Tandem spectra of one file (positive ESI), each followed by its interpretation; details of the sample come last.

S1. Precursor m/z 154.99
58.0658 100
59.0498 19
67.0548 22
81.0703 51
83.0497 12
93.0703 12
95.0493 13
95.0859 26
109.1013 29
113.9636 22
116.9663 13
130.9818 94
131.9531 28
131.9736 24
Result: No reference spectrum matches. No confident formula. RT = 4.2 min

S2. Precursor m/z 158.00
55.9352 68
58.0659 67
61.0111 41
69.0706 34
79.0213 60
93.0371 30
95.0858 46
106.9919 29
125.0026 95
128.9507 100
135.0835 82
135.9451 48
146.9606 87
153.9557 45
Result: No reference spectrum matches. No confident formula. RT = 4.4 min

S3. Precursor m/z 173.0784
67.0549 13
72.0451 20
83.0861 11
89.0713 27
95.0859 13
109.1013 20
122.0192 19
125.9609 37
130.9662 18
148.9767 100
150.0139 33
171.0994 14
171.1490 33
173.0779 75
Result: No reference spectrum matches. No confident formula. RT = 4.3 min

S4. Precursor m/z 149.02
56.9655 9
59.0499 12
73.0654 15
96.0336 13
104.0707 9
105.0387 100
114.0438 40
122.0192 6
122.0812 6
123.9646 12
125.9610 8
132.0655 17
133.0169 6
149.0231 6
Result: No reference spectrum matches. No confident formula. RT = 4.1 min

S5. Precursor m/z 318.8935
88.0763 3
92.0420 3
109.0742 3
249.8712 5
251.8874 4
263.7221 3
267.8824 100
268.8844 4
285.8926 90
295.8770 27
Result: Reads as inorganic or metal-containing ion. RT = 4.1 min

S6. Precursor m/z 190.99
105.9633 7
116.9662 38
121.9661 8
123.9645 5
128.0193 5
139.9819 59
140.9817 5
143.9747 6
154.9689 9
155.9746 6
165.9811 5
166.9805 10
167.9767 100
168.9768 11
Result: Reads as inorganic or metal-containing ion. RT = 4.3 min

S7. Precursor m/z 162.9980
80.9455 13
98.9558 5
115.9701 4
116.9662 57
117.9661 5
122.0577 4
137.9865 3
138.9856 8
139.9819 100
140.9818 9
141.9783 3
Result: Reads as inorganic or metal-containing ion. RT = 4.6 min

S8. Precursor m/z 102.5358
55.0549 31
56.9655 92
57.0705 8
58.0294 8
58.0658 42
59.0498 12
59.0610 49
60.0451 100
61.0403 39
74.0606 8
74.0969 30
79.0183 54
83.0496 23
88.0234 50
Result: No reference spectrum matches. No confident formula. RT = 4.7 min

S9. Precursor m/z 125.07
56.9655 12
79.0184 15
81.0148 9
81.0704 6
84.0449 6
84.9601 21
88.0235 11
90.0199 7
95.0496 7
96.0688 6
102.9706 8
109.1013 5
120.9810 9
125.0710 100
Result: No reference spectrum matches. No confident formula. Low-mass fragments fit 95.0496 C6H7O+, 84.0449 C4H6NO+, 81.0704 C6H9+, 79.0184 C5H3O+. Possible markers: 84.0449 (glutamate or glutamine fragment). RT = 4.3 min

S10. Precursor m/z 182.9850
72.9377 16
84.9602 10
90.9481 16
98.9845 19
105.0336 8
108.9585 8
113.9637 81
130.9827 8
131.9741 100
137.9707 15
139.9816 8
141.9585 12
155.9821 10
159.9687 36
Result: Reads as inorganic or metal-containing ion. RT = 4.6 min

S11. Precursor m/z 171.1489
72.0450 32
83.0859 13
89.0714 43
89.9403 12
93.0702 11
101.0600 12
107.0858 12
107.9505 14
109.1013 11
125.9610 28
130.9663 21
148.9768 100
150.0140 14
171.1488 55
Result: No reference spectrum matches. No confident formula. Low-mass fragments fit 109.1013 C8H13+, 89.0714 C3H9N2O+, 83.0859 C6H11+, 72.0450 C3H6NO+. RT = 4.3 min

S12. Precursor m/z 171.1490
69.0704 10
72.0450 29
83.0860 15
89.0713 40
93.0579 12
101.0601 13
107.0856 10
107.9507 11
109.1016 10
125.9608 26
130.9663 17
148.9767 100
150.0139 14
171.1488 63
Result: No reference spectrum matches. No confident formula. Low-mass fragments fit 109.1016 C8H13+, 89.0713 C3H9N2O+, 83.0860 C6H11+, 72.0450 C3H6NO+, 69.0704 C5H9+. RT = 4.7 min

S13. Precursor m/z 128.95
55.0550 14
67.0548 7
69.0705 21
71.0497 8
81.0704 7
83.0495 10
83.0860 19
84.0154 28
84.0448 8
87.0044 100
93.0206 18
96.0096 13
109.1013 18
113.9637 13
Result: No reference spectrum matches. No confident formula. RT = 4.2 min

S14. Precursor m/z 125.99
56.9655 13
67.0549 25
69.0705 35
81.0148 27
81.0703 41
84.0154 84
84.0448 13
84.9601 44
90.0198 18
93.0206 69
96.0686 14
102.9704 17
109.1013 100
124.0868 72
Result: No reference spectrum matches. No confident formula. RT = 4.7 min

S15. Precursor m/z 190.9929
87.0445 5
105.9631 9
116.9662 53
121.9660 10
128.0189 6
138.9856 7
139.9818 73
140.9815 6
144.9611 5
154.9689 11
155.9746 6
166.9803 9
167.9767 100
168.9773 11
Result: Reads as inorganic or metal-containing ion. RT = 4.5 min

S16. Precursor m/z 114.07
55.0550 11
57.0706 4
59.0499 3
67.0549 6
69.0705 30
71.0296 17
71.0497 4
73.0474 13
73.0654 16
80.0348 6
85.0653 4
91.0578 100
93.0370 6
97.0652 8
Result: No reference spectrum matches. No confident formula. Low-mass fragments fit 73.0654 C4H9O+, 69.0705 C5H9+, 67.0549 C5H7+, 55.0550 C4H7+. RT = 4.4 min

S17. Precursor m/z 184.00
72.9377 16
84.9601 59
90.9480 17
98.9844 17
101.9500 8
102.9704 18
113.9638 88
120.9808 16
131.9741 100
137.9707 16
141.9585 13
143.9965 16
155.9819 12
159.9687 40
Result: Reads as inorganic or metal-containing ion. RT = 4.5 min

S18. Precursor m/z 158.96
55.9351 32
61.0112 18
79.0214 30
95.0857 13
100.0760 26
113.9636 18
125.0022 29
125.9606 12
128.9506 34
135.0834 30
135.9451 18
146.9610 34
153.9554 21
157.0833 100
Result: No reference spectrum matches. No confident formula. RT = 4.6 min

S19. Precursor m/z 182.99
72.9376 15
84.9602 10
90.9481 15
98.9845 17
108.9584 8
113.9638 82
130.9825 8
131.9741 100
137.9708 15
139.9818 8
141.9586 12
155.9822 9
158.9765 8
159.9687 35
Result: Reads as inorganic or metal-containing ion. RT = 4.4 min

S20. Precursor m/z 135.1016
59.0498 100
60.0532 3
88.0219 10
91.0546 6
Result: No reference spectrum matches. No confident formula. Low-mass fragments fit 59.0498 C3H7O+. RT = 4.7 min

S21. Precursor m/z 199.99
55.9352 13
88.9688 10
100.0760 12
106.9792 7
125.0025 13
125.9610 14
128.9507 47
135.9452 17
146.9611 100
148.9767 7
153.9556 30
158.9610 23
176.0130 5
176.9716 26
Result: Reads as inorganic or metal-containing ion. RT = 4.4 min

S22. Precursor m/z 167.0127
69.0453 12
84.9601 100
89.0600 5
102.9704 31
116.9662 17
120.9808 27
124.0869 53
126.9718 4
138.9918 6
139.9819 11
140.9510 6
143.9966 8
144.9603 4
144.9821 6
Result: Reads as inorganic or metal-containing ion. RT = 4.6 min

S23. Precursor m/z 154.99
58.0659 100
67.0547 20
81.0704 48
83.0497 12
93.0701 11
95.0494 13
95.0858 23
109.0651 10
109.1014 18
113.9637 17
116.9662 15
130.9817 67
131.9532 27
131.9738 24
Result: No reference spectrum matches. No confident formula. RT = 4.7 min

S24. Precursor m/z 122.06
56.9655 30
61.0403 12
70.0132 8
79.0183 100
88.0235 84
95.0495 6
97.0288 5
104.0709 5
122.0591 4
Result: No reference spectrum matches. No confident formula. Low-mass fragments fit 95.0495 C6H7O+, 79.0183 C5H3O+. RT = 4.5 min

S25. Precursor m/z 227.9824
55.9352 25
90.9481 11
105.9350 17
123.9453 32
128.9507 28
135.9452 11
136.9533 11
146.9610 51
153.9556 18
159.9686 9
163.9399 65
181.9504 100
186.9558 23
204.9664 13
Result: Reads as inorganic or metal-containing ion. RT = 4.2 min

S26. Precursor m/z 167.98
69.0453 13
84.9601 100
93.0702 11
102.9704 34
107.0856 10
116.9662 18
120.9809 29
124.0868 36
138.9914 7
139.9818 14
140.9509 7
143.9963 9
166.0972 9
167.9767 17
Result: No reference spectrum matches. No confident formula. RT = 4.7 min

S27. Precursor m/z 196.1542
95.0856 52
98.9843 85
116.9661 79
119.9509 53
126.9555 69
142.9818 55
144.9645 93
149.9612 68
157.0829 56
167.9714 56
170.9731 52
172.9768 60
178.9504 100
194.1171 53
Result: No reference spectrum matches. No confident formula. RT = 4.1 min

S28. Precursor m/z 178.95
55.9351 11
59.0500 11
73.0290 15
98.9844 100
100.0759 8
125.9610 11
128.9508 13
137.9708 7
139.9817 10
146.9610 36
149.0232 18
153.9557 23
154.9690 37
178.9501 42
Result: Reads as inorganic or metal-containing ion. RT = 4.3 min

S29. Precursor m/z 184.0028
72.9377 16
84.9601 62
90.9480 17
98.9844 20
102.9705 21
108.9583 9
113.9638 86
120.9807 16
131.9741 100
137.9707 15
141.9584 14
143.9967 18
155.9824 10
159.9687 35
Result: Reads as inorganic or metal-containing ion. RT = 4.7 min

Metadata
Organism or sample type: Streptomyces griseoflavus
Mass spectrometer: Q Exactive
Preparation in this study: LC-purified hormaomycin analysed on a Q Exactive mass spectrometer.
Material: hormaomycin (LC purified)
Method: Q Exactive
Strain: W384
Run type: standard
Project: hormaomycin (Streptomyces griseoflavus W384)
